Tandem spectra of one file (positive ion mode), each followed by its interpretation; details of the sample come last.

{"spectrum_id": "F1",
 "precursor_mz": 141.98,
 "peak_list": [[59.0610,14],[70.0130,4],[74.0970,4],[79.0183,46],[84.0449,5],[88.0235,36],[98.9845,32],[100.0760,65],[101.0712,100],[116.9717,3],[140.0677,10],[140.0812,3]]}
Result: Small ions: 79.0183 C5H3O+. Formula: undetermined. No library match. tR 21.6 min.

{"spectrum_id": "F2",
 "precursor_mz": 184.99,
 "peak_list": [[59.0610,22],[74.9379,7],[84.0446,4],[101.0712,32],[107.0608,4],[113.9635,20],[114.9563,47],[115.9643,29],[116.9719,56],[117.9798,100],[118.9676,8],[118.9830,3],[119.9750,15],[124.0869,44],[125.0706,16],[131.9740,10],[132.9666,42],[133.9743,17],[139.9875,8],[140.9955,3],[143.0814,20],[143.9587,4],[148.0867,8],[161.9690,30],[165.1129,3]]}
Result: Reads as inorganic or metal-containing ion. (p = 0.80). tR 21.6 min.

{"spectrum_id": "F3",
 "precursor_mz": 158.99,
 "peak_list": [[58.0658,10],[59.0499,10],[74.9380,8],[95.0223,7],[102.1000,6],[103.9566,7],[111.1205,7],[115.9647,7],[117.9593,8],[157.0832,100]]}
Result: Formula: undetermined. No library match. tR 21.6 min.

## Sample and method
Organism: Streptomyces griseoflavus
Mass spectrometer: Q Exactive
Preparation in this study: LC-purified hormaomycin analysed on a Q Exactive mass spectrometer.
This injection: material: hormaomycin (LC purified); run type: standard; strain: W384; method: Q Exactive
Dataset: hormaomycin (Streptomyces griseoflavus W384)
